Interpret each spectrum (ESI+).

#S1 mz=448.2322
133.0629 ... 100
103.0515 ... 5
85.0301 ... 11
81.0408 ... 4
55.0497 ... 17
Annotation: Best ion formula, uncertain: C24H34NO7+. This scan alone may not settle the call. Some main peaks are unassigned, so the spectrum may be mixed. Observed at 1491 s.

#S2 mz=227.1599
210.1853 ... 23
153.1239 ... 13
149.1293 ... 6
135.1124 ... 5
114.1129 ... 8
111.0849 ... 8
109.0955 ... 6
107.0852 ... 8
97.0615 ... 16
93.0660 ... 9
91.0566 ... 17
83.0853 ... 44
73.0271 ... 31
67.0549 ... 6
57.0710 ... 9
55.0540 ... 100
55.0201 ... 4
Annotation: Fragments with one fitting formula: 67.0549 C5H7+, 57.0710 C4H9+. Observed at 1517 s.

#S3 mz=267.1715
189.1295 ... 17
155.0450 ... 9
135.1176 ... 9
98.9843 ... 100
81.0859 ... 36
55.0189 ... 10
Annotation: [M+H]+ of C12H27O4P; best candidate, uncertain: Tributyl phosphate, CCCCOP(=O)(OCCCC)OCCCC. Confidence 0.58. Observed at 1590 s.
Possible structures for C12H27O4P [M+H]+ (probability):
- Tributyl phosphate, CCCCOP(=O)(OCCCC)OCCCC: 0.58
- Triisobutyl phosphate, CC(C)COP(=O)(OCC(C)C)OCC(C)C: 0.05
- not listed: 0.37
Peak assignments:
- m/z 55.0189 C3H3O+
- m/z 98.9843 H4O4P+
- m/z 135.1176 C10H15+
- m/z 155.0450 C4H12O4P+

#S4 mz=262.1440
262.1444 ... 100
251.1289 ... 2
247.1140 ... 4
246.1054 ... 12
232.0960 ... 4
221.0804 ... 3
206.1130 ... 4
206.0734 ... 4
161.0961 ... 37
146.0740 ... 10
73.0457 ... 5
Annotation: Ion C15H20NO3+, likely [M+H]+ of C15H19NO3; structure open. Confidence 0.73. Observed at 1617 s.
Peak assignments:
- m/z 161.0961 C11H13O+
- m/z 232.0960 C13H14NO3+ (C2H6 lost)
- m/z 262.1444 C15H20NO3+ precursor

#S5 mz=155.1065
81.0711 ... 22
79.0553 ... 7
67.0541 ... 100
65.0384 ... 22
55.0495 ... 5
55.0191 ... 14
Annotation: Ion C9H15O2+, likely [M+H]+ of C9H14O2; structure open. Confidence 0.80. Observed at 1656 s.
Peak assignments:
- m/z 65.0384 C5H5+ (C4H10O2 lost)
- m/z 67.0541 C5H7+ (C4H8O2 lost)

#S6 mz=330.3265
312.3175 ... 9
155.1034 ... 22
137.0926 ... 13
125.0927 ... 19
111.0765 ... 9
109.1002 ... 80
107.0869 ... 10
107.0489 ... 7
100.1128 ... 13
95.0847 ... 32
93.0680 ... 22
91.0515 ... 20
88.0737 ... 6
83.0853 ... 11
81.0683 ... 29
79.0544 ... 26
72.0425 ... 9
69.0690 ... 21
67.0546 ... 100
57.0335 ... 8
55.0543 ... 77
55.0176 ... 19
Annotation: Fragments with one fitting formula: 100.1128 C6H14N+, 83.0853 C6H11+, 79.0544 C6H7+, 69.0690 C5H9+, 67.0546 C5H7+, 57.0335 C3H5O+, 55.0543 C4H7+, 55.0176 C3H3O+. Observed at 1661 s.

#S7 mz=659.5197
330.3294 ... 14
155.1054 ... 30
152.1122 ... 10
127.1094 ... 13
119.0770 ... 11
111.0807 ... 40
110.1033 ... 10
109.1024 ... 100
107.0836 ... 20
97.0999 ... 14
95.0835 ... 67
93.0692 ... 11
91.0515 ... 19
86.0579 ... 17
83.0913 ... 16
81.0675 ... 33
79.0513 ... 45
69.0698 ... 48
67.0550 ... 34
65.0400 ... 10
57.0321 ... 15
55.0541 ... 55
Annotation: Fragments with one fitting formula: 111.0807 C7H11O+, 97.0999 C7H13+, 93.0692 C7H9+, 69.0698 C5H9+, 67.0550 C5H7+, 57.0321 C3H5O+, 55.0541 C4H7+. Observed at 1662 s.

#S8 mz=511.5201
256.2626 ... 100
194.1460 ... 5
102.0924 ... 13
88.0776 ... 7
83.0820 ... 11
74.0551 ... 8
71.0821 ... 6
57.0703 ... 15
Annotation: Tentatively Palmitamide, CCCCCCCCCCCCCCCC(N)=O or a related isomer (C16H33NO, [2M+H]+). Class: Fatty Acyls. Another ion of the same compound would help confirm this. Confidence 0.61. Observed at 1734 s.
Peak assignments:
- m/z 57.0703 C4H9+
- m/z 256.2626 C16H34NO+

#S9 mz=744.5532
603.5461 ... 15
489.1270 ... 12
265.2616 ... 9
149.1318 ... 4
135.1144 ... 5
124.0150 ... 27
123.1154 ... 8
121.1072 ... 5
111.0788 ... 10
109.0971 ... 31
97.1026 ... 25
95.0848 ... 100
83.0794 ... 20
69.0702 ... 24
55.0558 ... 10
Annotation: Best ion formula, uncertain: C41H79NO8P+. Confidence 0.77. Observed at 1745 s.
Peak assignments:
- m/z 69.0702 C5H9+
- m/z 95.0848 C7H11+
- m/z 111.0788 C7H11O+
- m/z 123.1154 C9H15+
- m/z 149.1318 C11H17+
- m/z 603.5461 C36H76O4P+

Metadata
Species: Vibrio cholerae
Instrument: 6530A Q-TOF LC/MS
Sample metadata: strain: O1 El Tor A1552 smooth variant; medium: Lysogeny Broth
Data set: Vibrio cholerae in planktonic and biofilm growth modes exposed to Ag nanoparticles
